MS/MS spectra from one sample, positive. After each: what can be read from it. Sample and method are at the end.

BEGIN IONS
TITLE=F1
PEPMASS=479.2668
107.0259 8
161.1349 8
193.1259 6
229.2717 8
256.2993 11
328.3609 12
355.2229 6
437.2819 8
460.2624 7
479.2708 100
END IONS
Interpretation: Best ion formula, uncertain: C28H41NaO3P+. Another ion of the same compound would help confirm this. Retention 482 s.

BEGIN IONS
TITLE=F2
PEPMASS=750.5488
320.2568 1 C18H35NNaO2+
496.3316 1 C27H46NO7+
570.4817 1
750.5499 100 C41H77NNaO9+ precursor
END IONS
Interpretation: Ion C41H77NNaO9+, likely [M+Na]+ of C41H77NO9; structure open. Likely class: Sphingolipids. Estimated probability 0.88. Retention 528 s.

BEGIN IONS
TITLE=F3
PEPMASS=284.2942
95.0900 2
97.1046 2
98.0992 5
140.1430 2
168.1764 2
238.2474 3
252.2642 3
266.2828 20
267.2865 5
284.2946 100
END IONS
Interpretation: The ion is C18H38NO+. This scan alone may not settle the call. Retention 512 s.

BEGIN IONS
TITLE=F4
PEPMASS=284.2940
97.1044 3
98.1006 2
126.1243 1
140.1344 1
193.1949 1
239.2602 1
253.2805 1
266.2841 12 C18H36N+ (H2O lost)
267.2898 4
284.2938 100 C18H38NO+ precursor
END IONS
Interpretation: Ion C18H38NO+, likely [M+H]+ of C18H37NO; structure open. This scan alone may not settle the call. Estimated probability 0.84. Retention 509 s.

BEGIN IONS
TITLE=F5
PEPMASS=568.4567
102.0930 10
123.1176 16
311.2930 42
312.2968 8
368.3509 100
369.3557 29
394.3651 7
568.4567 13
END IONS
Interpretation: Best ion formula, uncertain: C33H62NO6+. This scan alone may not settle the call. Retention 441 s.

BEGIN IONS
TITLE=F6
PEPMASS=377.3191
142.0782 15 C11H10+•
149.1348 13
157.1008 100 C12H13+
158.1051 16
159.1195 53
171.1168 11 C13H15+
183.1157 9
197.1353 10
211.1491 7 C16H19+
377.3196 43 C28H41+ precursor
END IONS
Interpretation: Best ion formula, uncertain: C28H41+. This scan alone may not settle the call. Estimated probability 0.80. Retention 484 s.

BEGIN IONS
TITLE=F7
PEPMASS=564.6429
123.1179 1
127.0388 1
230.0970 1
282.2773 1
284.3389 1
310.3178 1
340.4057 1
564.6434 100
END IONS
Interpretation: The ion is C39H82N+. This scan alone may not settle the call. Retention 474 s.

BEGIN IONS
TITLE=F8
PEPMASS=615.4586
219.1664 3
303.2236 5
317.2139 10 C20H29O3+
335.2204 75 C18H32NaO4+
336.2206 16
337.2346 4 C18H34NaO4+
599.4648 7
613.4457 13
615.4603 100 C36H64NaO6+ precursor
END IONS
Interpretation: Best ion formula, uncertain: C36H64NaO6+. Estimated probability 0.56. Retention 485 s.

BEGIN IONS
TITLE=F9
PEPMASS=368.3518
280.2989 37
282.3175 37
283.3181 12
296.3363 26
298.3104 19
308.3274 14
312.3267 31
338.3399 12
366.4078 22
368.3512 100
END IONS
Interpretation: Best ion formula, uncertain: C23H46NO2+. This scan alone may not settle the call. Retention 520 s.

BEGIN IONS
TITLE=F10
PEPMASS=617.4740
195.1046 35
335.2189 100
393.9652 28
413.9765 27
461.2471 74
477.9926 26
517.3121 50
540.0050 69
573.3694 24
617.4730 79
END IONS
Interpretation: The ion is C36H66NaO6+. This scan alone may not settle the call. Much of the strong signal is not assigned to this ion. Retention 521 s.

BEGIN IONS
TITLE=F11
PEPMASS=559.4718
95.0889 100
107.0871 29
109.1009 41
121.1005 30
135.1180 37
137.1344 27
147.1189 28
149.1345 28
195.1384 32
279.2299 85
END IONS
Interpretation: Best ion formula, uncertain: C36H63O4+. This scan alone may not settle the call. Retention 530 s.

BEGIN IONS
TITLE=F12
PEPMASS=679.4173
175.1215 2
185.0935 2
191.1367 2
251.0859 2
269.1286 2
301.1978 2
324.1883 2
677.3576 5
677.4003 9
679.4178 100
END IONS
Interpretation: Best ion formula, uncertain: C39H60NaO8+. This scan alone may not settle the call. Retention 448 s.

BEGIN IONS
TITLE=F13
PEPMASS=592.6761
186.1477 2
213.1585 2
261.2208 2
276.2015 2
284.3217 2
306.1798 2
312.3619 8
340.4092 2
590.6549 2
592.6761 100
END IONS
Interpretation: The ion is C41H86N+. This scan alone may not settle the call. Retention 454 s.

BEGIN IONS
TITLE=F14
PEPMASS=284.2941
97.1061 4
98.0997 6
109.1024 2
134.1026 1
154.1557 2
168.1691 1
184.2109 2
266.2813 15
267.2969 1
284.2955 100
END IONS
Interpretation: Best ion formula, uncertain: C18H38NO+. Retention 508 s.

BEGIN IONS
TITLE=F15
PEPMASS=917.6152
259.1692 100 C17H23O2+
260.1729 23
415.1742 51 C23H27O7+
416.1792 12
471.2380 43 C27H35O7+
472.2424 12
527.3005 44 C31H43O7+
528.3046 15
563.2280 12 C32H35O9+
581.2404 13 C32H37O10+
END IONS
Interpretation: [M+H]+ of C56H84O10, probably CC(C)(C)c1cc(CCC(=O)OCC(CO)(COC(=O)CCc2cc(C(C)(C)C)c(O)c(C(C)(C)C)c2)COC(=O)CCc2cc(C(C)(C)C)c(O)c(C(C)(C)C)c2)cc(C(C)(C)C)c1O. Estimated probability 0.73. Retention 523 s.
Structure candidates for C56H84O10 [M+H]+, most likely first: 0.73 CC(C)(C)c1cc(CCC(=O)OCC(CO)(COC(=O)CCc2cc(C(C)(C)C)c(O)c(C(C)(C)C)c2)COC(=O)CCc2cc(C(C)(C)C)c(O)c(C(C)(C)C)c2)cc(C(C)(C)C)c1O | 0.27 other

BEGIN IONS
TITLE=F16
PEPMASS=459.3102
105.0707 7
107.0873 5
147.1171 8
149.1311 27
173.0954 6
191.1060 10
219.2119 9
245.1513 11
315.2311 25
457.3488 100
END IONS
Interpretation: The ion is C28H43O5+. This scan alone may not settle the call. Much of the strong signal is not assigned to this ion. Retention 440 s.

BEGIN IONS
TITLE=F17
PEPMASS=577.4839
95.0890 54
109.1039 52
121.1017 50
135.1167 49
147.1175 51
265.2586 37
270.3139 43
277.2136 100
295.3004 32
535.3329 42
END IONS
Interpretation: Best ion formula, uncertain: C36H65O5+. Much of the strong signal is not assigned to this ion. Retention 519 s.

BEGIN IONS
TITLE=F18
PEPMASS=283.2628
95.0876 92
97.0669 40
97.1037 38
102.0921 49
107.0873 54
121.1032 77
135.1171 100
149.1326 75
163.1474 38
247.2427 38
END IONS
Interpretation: The ion is C18H35O2+. This scan alone may not settle the call. Much of the strong signal is not assigned to this ion. Retention 467 s.

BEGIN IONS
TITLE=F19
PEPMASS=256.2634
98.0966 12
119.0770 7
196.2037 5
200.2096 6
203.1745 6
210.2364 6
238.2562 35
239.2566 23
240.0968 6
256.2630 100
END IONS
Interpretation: The ion is C16H34NO+. Retention 475 s.

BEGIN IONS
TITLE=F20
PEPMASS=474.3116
250.0619 39
251.0690 7
306.1266 76 C16H21NO3P+
307.1303 10
362.1893 100 C20H29NO3P+
363.1908 28
364.1972 7
418.2538 10 C24H37NO3P+ (C4H8 lost)
END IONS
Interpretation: Best ion formula, uncertain: C28H45NO3P+. Likely class: Benzene and substituted derivatives. Estimated probability 0.72. Retention 471 s.
Structure candidates for C28H44NO3P [M+H]+, most likely first: 0.18 CC(C)(C)c1ccc(OP(N)(=O)Oc2ccc(C(C)(C)C)cc2C(C)(C)C)c(C(C)(C)C)c1 (in silico) | 0.82 other

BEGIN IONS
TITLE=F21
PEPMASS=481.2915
325.2133 3 C20H30NaO2+
355.2245 62 C21H32NaO3+
356.2242 15
481.2925 100 C28H42NaO5+ precursor
END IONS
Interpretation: Ion C28H42NaO5+, likely [M+Na]+ of C28H42O5; structure open. Estimated probability 0.79. Retention 440 s.
Structure candidates for C28H42O5 [M+Na]+, most likely first: 0.30 Chaxine B, CC(C)C(C)C=CC(C)C1CCC2C(=CC(=O)OC3(C)CCC(O)CC3=O)C(=O)CCC21C | 0.03 CC(C)C(C)C=CC(C)C1CCC2C(=CC(=O)OC3CCC(C)(O)C(=O)C3)C(=O)CCC21C | 0.67 other

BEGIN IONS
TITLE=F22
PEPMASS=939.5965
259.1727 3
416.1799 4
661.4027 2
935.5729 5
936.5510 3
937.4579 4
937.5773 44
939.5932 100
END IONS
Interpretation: Best ion formula, uncertain: C56H84NaO10+. Another ion of the same compound would help confirm this. Retention 524 s.

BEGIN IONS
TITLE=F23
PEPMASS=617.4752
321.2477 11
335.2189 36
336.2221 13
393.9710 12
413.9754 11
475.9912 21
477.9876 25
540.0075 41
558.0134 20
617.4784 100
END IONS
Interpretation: The ion is C36H66NaO6+. This scan alone may not settle the call. Much of the strong signal is not assigned to this ion. Retention 526 s.

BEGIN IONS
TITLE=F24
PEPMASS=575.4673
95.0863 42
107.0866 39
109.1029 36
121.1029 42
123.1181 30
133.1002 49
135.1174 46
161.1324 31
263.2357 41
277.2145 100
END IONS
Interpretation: Best ion formula, uncertain: C36H63O5+. This scan alone may not settle the call. Retention 499 s.

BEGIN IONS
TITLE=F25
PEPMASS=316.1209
107.0499 16 C7H7O+
135.1184 8 C10H15+
154.0169 21 C6H5ClN3+ (piece *n1nc2ccc(Cl)cc2n1)
163.1120 8 C11H15O+ (piece *c1cc(C)cc(C(C)(C)C)c1O)
197.0833 17 C13H11NO+•
260.0579 100 C13H11ClN3O+ (piece *c1cc(C)cc(-n2nc3ccc(Cl)cc3n2)c1O)
261.0615 15
262.0561 34
300.0888 14
316.1208 70 C17H19ClN3O+ precursor
END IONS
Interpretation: [M+H]+ of C17H18ClN3O, probably Bumetrizole, Cc1cc(-n2nc3ccc(Cl)cc3n2)c(O)c(C(C)(C)C)c1. Likely class: Azoles. Estimated probability 0.89. Retention 492 s.
Structure candidates for C17H18ClN3O [M+H]+, most likely first: 0.89 Bumetrizole, Cc1cc(-n2nc3ccc(Cl)cc3n2)c(O)c(C(C)(C)C)c1 | 0.11 other

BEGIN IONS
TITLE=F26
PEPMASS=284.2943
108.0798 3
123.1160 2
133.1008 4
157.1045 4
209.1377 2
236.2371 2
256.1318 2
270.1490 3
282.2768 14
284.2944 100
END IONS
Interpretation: Ion C18H38NO+, likely [M+H]+ of C18H37NO; structure open. Retention 487 s.

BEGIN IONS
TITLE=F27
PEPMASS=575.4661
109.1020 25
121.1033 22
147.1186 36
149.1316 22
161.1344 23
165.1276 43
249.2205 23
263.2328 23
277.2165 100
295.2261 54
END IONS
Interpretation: Best ion formula, uncertain: C36H63O5+. This scan alone may not settle the call. Retention 490 s.

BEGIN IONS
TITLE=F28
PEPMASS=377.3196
107.0856 10 C8H11+
149.1334 17 C11H17+
157.1020 100 C12H13+
158.1031 18
159.1164 61 C12H15+
171.1160 14
199.1478 8 C15H19+
211.1452 8
251.1752 8
377.3180 44 C28H41+ precursor
END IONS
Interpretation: Best ion formula, uncertain: C28H41+. Estimated probability 0.75. Retention 488 s.

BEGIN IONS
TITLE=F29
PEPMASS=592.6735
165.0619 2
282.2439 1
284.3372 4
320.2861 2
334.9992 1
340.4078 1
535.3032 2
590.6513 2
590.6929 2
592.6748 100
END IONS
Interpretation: The ion is C41H86N+. This scan alone may not settle the call. Retention 455 s.

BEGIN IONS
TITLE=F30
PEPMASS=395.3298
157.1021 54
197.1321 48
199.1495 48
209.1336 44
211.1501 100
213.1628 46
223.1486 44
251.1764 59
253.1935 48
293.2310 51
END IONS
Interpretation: Best ion formula, uncertain: C28H43O+. This scan alone may not settle the call. Retention 483 s.

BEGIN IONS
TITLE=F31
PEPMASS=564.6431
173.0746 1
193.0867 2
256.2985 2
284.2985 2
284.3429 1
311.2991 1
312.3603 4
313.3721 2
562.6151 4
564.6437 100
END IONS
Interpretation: Best ion formula, uncertain: C39H82N+. Retention 458 s.

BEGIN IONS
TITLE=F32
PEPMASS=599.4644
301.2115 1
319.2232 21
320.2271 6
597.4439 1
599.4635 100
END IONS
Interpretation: Best ion formula, uncertain: C36H64NaO5+. Another ion of the same compound would help confirm this. Retention 530 s.

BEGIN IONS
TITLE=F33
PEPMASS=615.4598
317.2074 12
319.2232 4
335.2185 100 C18H32NaO4+
336.2229 21
337.2321 8
613.4427 12
615.4593 57 C36H64NaO6+ precursor
END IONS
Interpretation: Best ion formula, uncertain: C36H64NaO6+. This scan alone may not settle the call. Estimated probability 0.82. Retention 488 s.

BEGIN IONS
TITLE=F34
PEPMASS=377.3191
107.0875 8
142.0780 9
149.1336 15 C11H17+
157.1018 100 C12H13+
158.1060 14
159.1177 51 C12H15+
171.1180 10 C13H15+
197.1311 9
211.1483 7 C16H19+
377.3193 63 C28H41+ precursor
END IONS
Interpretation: Best ion formula, uncertain: C28H41+. Estimated probability 0.75. Retention 486 s.

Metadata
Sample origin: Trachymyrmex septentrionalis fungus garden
Instrument: maXis
Material: fungus garden
Extract: dichloromethane:methanol 2:1
Method: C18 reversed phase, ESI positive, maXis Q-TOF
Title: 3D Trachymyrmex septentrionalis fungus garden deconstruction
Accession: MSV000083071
